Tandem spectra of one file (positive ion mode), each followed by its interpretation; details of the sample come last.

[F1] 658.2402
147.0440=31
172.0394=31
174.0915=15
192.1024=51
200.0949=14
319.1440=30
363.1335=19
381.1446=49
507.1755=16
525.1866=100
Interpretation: No confident match or formula. Elutes at 6.5 min.

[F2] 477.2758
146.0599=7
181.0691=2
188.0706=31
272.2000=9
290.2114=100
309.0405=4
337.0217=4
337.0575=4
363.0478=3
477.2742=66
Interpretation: C29H37N2O4+; most likely C29H36N2O4 as [M+H]+. No structure assigned. Elutes at 6.5 min.
Peaks: 146.0599 = C9H8NO+; 188.0706 = C11H10NO2+; 272.2000 = C18H26NO+; 290.2114 = C18H28NO2+; 477.2742 = precursor

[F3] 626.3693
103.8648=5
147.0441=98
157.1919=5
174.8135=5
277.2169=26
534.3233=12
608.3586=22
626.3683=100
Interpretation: Losses from the precursor: H2O to 608.3586. Ranked ion formulas (unconfirmed): C36H52NO8+, score 0.87. Assuming C36H52NO8+: peaks explained: 608.3586 C36H50NO7+, 534.3233 C33H44NO5+, 277.2169 C18H29O2+, 147.0441 C9H7O2+. Elutes at 6.4 min.

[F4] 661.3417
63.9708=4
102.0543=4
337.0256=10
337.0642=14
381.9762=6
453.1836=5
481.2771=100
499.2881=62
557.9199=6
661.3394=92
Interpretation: Ion formula probably C30H54NaO14+. Elutes at 6.5 min.
Peaks: 481.2771 = C24H42NaO8+; 499.2881 = C24H44NaO9+; 661.3394 = precursor

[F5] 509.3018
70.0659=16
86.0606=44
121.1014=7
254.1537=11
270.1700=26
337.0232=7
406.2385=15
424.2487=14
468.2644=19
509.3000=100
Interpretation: Fragments with one fitting formula: 121.1014 C9H13+, 86.0606 C4H8NO+, 70.0659 C4H8N+. Ranked ion formulas (unconfirmed): C30H41N2O5+, score 0.18. Elutes at 6.4 min.

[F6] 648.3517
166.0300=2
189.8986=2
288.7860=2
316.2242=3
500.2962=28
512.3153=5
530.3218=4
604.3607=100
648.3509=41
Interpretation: Losses from the precursor: CO2 to 604.3607. Ranked ion formulas (unconfirmed): C38H50NO8+, score 0.18. Elutes at 6.4 min.

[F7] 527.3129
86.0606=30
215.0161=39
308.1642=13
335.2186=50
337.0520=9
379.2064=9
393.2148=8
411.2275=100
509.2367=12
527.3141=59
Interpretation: Ion formula probably C26H49NaO7P+. Another ion of the same compound would help confirm this. Elutes at 6.4 min.
Peaks: 335.2186 = C18H32NaO4+; 393.2148 = C20H35NaO4P+; 411.2275 = C20H37NaO5P+; 527.3141 = precursor

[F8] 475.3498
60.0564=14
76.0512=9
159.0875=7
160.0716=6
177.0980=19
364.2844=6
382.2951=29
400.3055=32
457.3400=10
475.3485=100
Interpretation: Losses from the precursor: H2O to 457.3400. Ranked ion formulas (unconfirmed): C23H47N4O6+, score 0.39. Elutes at 6.4 min.

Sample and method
Species: Indigofera suffruticosa
Instrument: Orbitrap Fusion
Setting: botanical garden, adult live plants
Project: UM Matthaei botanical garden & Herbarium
